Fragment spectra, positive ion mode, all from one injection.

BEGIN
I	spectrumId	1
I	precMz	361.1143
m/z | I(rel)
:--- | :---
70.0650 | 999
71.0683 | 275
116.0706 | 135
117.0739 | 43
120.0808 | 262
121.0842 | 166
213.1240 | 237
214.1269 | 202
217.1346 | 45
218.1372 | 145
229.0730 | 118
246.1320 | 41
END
Small ions: 120.0808 C8H10N+, 116.0706 C5H10NO2+, 70.0650 C4H8N+. Commonly read as 120.0808 (phenylalanine immonium), 70.0650 (proline immonium), though other structures fit. It comes off at 3.0 min.

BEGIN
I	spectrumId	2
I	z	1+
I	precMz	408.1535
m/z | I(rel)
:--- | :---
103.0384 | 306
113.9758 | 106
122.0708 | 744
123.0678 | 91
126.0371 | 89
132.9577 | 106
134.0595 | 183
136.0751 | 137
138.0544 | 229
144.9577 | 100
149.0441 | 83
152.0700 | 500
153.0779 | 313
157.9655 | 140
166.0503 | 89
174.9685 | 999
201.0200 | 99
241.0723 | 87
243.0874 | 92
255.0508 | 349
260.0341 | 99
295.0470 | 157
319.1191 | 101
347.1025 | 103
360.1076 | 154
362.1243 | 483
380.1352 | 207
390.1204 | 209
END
Small ions: 122.0708 C6H8N3+, 103.0384 C4H7O3+. It comes off at 3.0 min.

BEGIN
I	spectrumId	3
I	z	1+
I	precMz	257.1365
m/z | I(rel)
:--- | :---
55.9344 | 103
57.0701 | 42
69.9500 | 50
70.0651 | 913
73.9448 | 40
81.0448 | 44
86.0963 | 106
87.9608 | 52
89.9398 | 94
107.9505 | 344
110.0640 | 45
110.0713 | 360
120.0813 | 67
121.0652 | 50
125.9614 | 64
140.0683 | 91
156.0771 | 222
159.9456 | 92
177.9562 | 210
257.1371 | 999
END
Small ions: 120.0813 C8H10N+, 110.0713 C5H8N3+, 86.0963 C5H12N+, 70.0651 C4H8N+. Commonly read as 110.0713 (histidine immonium), 70.0651 (proline immonium), though other structures fit. It comes off at 3.0 min.

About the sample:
Source: Burkholderia
Instrument: Orbitrap ID-X
Sample: method: Orbitrap ID-X LC-MS/MS; medium: M9; extract: butanol
Project: Non-targeted LC-MS/MS of culture extract of heterologous lasso peptide production strains
MassIVE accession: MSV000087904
